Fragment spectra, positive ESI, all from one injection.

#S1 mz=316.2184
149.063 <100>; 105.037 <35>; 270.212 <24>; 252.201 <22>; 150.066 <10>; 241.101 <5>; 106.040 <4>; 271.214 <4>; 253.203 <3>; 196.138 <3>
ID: Precursor loses CH2O2 to 270.212, CH2O2 + H2O to 252.201. RT 3.4 min.

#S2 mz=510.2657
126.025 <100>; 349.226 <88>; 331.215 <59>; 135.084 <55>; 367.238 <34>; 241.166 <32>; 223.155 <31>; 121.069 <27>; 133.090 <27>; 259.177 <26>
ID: Candidate ion formulas, none certain: C25H40N3O6S+ (96% of fragment height). RT 3.9 min.

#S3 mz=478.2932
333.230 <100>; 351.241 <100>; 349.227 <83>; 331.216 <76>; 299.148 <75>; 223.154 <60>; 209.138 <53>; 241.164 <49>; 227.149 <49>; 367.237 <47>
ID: No confident match or formula. RT 4.0 min.

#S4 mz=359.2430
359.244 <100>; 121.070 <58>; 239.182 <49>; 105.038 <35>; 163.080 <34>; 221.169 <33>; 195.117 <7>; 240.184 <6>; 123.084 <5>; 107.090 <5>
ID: No confident match or formula. RT 4.1 min.

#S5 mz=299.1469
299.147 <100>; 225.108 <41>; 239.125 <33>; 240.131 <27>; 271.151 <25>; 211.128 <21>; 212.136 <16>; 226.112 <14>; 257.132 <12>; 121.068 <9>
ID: Precursor loses CO to 271.151, C2H4O2 to 239.125. RT 4.4 min.

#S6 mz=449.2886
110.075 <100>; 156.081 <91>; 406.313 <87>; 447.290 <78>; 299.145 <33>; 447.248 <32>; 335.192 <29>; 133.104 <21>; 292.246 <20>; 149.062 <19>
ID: Not annotated. RT 4.5 min.

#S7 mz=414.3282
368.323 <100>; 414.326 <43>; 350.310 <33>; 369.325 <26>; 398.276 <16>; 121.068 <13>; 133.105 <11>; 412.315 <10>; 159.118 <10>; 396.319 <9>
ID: Precursor loses CH2O2 to 368.323, CH2O2 + H2O to 350.310. RT 5.3 min.

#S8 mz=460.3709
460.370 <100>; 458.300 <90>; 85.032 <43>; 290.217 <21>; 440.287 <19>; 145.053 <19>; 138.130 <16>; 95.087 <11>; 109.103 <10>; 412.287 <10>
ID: By mass alone: 138.130 C9H16N+, 109.103 C8H13+, 95.087 C7H11+. RT 5.5 min.

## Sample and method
Source: Homo sapiens
Instrument: maXis
Preparation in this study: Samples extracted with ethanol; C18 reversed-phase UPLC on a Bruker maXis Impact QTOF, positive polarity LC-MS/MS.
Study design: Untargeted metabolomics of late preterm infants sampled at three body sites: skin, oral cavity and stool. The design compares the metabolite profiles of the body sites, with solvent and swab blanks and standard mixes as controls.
Clinical group: healthy late preterm infant
Method: C18 RP-UPLC maXis Impact positive mode
Material: feces
Keywords: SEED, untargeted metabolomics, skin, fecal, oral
